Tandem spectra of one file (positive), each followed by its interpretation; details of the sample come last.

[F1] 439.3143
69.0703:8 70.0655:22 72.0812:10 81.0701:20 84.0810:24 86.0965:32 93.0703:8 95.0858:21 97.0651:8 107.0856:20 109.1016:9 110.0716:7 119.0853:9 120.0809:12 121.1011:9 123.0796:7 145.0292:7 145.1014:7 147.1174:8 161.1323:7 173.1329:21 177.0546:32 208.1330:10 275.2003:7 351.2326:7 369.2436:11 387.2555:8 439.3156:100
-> Low-mass fragments fit 173.1329 C13H17+, 107.0856 C8H11+, 95.0858 C7H11+, 86.0965 C5H12N+, 84.0810 C5H10N+, 81.0701 C6H9+, 72.0812 C4H10N+, 70.0655 C4H8N+. No confident formula. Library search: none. Eluted at 215 s.

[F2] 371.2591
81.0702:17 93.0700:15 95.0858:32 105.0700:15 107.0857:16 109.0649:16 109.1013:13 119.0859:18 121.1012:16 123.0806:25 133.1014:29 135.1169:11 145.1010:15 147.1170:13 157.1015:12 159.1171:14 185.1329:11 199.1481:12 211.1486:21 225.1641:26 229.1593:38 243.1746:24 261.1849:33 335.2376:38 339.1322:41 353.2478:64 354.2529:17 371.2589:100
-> Neutral losses: H2O to 353.2478, 2 H2O to 335.2376. Low-mass fragments fit 133.1014 C10H13+, 121.1012 C9H13+, 119.0859 C9H11+, 107.0857 C8H11+, 105.0700 C8H9+, 95.0858 C7H11+, 93.0700 C7H9+, 81.0702 C6H9+. No confident formula. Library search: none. Eluted at 214 s.

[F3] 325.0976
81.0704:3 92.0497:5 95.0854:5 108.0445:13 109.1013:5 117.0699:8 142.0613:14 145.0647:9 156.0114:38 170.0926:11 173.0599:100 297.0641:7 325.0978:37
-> Peaks explained: 173.0599 C11H9O2+, 170.0926 C7H12N3O2+, 156.0114 C6H6NO2S+, 145.0647 C10H9O+, 142.0613 C5H8N3O2+, 108.0445 C6H6NO+. C13H17N4O4S+; most likely C13H16N4O4S as [M+H]+. No structure assigned. Likely class: Benzene and substituted derivatives. Estimated probability 0.75. Eluted at 213 s.

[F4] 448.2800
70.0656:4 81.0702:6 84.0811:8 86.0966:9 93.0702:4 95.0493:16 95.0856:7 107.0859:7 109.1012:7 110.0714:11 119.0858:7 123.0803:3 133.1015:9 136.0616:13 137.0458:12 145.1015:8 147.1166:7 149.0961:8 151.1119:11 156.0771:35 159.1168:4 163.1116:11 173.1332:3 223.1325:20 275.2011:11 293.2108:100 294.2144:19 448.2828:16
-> Low-mass fragments fit 145.1015 C11H13+, 133.1015 C10H13+, 119.0858 C9H11+, 109.1012 C8H13+, 107.0859 C8H11+, 95.0856 C7H11+, 86.0966 C5H12N+, 84.0811 C5H10N+. Candidate ion formulas, none certain: C24H38N3O5+ (91% of fragment height). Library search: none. Eluted at 217 s.

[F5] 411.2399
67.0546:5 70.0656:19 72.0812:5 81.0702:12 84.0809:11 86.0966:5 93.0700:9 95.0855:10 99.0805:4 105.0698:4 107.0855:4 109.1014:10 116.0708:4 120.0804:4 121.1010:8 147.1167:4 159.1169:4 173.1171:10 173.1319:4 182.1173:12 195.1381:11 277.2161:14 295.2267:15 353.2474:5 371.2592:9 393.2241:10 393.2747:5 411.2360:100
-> Low-mass fragments fit 121.1010 C9H13+, 109.1014 C8H13+, 95.0855 C7H11+, 93.0700 C7H9+, 86.0966 C5H12N+, 84.0809 C5H10N+, 81.0702 C6H9+, 70.0656 C4H8N+. Candidate ion formulas, none certain: C23H31N4O3+ (86% of fragment height). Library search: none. Eluted at 213 s.

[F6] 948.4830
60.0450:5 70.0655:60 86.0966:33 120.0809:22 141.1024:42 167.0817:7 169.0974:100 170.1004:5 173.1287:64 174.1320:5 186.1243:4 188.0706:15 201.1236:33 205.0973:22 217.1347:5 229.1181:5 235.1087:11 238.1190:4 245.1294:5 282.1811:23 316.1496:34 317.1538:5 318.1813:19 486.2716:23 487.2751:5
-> Best ion formula, uncertain: C47H66N9O12+. Estimated probability 0.87. Eluted at 216 s.

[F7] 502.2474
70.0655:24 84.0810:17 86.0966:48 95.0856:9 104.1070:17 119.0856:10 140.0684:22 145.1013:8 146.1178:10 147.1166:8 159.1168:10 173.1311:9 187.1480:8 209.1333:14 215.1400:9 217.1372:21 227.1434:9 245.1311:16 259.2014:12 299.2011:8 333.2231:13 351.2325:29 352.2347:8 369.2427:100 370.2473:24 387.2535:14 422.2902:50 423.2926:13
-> Neutral losses: SO3 to 422.2902. Best ion formula, uncertain: C24H40NO8S+. Eluted at 216 s.

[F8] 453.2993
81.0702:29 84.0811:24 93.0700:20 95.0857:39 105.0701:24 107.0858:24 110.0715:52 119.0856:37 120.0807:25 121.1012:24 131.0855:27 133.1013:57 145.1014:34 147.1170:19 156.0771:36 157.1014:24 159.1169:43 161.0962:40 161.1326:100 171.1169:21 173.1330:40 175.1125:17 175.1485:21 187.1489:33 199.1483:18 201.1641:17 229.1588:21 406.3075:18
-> Low-mass fragments fit 173.1330 C13H17+, 161.1326 C12H17+, 159.1169 C12H15+, 145.1014 C11H13+, 133.1013 C10H13+, 119.0856 C9H11+, 95.0857 C7H11+, 81.0702 C6H9+. No confident formula. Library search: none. Eluted at 218 s.

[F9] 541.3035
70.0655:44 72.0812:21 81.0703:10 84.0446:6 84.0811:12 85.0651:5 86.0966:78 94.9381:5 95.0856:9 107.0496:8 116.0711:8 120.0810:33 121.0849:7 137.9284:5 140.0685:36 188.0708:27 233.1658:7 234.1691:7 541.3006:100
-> Low-mass fragments fit 116.0711 C5H10NO2+, 107.0496 C7H7O+, 95.0856 C7H11+, 86.0966 C5H12N+, 84.0811 C5H10N+, 81.0703 C6H9+, 72.0812 C4H10N+, 70.0655 C4H8N+. No confident formula. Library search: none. Eluted at 214 s.

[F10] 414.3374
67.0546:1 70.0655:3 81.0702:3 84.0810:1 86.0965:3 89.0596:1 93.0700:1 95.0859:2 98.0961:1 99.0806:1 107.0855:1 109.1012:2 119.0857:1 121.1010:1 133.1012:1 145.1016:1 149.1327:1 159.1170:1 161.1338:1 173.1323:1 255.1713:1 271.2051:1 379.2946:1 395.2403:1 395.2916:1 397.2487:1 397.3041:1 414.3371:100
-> Best ion formula, uncertain: C27H44NO2+. Estimated probability 0.89. Eluted at 217 s.
Possible structures for C27H43NO2 [M+H]+ (probability): Solasodine, CC1CCC2(NC1)OC1CC3C4CC=C5CC(O)CCC5(C)C4CCC3(C)C1C2C, p=11%; Petiline, CC1CCC(C(C)C2CCC3C4CC(=O)C5CC(O)CCC5(C)C4CCC23C)=NC1, p=9%; CC1=C(CCC(C)CN)OC2CC3C4CC=C5CC(O)CCC5(C)C4CCC3(C)C12, p=6%; other, p=74%

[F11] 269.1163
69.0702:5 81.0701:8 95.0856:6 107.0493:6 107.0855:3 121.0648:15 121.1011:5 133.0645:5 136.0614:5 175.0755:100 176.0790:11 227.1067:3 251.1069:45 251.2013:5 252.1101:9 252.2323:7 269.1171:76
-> Neutral losses: H2O to 251.1069. Peaks explained: 251.1069 C17H15O2+, 175.0755 C11H11O2+, 121.0648 C8H9O+. Composition C17H17O3+; not identified further. Estimated probability 1.00. Eluted at 214 s.
Possible structures for C17H18O4 [M+H-H2O]+ (probability): Diphenolic acid, CC(CCC(=O)O)(c1ccc(O)cc1)c1ccc(O)cc1, p=30%; other, p=70%

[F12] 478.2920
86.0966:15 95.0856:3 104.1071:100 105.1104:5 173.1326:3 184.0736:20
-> Tentatively the lipid LPC 15:2 (C23H44NO7P, [M+H]+). A better scan would help confirm this. Estimated probability 0.77. Eluted at 216 s.

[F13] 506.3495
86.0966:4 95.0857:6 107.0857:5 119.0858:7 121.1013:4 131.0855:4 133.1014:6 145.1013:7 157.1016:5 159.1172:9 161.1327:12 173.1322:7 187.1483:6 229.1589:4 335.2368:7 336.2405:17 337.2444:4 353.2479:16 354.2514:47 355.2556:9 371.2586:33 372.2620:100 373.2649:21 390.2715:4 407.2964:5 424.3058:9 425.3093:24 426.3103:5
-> Best ion formula, uncertain: C29H48NO6+. A better scan would help confirm this. Some main peaks are unassigned, so the spectrum may be mixed. Eluted at 218 s.

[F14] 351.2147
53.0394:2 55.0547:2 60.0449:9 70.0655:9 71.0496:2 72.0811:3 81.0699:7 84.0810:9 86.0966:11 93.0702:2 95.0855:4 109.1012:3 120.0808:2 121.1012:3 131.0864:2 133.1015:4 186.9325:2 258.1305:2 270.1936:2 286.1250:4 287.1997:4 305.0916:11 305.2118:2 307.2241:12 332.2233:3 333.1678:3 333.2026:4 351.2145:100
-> Neutral losses: CO2 to 307.2241, CH2O2 + H2O to 287.1997. Low-mass fragments fit 133.1015 C10H13+, 109.1012 C8H13+, 95.0855 C7H11+, 86.0966 C5H12N+, 84.0810 C5H10N+, 81.0699 C6H9+, 70.0655 C4H8N+, 60.0449 C2H6NO+. No confident formula. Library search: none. Eluted at 213 s.

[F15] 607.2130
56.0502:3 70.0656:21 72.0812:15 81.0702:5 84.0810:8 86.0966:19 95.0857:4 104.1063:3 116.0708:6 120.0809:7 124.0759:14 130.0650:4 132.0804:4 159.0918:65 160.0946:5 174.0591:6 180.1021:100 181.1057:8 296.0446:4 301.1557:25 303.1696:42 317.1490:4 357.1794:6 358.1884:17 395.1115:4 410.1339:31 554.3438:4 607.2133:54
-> Low-mass fragments fit 159.0918 C10H11N2+, 116.0708 C5H10NO2+, 86.0966 C5H12N+, 84.0810 C5H10N+, 72.0812 C4H10N+, 70.0656 C4H8N+. Candidate ion formulas, none certain: C28H35N2O13+ (88% of fragment height). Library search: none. Eluted at 212 s.

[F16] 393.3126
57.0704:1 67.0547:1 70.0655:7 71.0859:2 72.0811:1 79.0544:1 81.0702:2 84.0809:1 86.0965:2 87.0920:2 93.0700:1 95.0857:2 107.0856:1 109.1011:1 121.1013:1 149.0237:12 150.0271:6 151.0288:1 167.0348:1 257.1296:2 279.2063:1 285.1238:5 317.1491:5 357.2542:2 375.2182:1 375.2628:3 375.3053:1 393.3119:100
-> Best ion formula, uncertain: C23H41N2O3+. Estimated probability 0.72. Eluted at 214 s.

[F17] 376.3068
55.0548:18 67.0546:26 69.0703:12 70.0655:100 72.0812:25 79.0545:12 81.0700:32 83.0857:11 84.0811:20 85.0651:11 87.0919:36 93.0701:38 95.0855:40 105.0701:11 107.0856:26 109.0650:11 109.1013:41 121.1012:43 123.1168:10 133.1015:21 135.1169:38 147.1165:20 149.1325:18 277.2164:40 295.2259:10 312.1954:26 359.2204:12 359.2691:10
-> Best ion formula, uncertain: C20H42NO5+. This ion alone may not settle the call. Estimated probability 0.73. Eluted at 219 s.

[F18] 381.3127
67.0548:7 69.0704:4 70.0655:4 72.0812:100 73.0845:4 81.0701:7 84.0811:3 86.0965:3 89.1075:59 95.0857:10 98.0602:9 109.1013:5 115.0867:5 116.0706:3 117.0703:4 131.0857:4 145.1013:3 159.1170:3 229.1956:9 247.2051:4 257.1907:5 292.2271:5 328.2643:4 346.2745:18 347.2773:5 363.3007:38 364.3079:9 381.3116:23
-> Neutral losses: H2O + NH3 to 346.2745. C22H41N2O3+; most likely C22H40N2O3 as [M+H]+. No structure assigned. Estimated probability 0.82. Eluted at 213 s.
Possible structures for C22H40N2O3 [M+H]+ (probability): CCCCCC(O)C=CC1CCC(=O)C1CCCCC(=O)NCCCCN (in silico), p=11%; other, p=89%

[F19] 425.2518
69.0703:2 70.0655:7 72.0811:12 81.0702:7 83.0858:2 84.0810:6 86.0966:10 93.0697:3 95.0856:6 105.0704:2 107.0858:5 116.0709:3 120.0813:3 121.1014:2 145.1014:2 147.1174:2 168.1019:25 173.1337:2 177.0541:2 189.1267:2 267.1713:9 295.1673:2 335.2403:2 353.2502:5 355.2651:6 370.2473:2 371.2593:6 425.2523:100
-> Low-mass fragments fit 107.0858 C8H11+, 95.0856 C7H11+, 93.0697 C7H9+, 86.0966 C5H12N+, 84.0810 C5H10N+, 81.0702 C6H9+, 72.0811 C4H10N+, 70.0655 C4H8N+. No confident formula. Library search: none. Eluted at 213 s.

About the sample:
Source: Mus musculus
Acquired on: QExactive
This injection: strain: DBA/2J; time: 2 weeks; material: feces
Study: Mouse Paroxetine administration
Tags: fecal metabolome, paroxetine, mouse
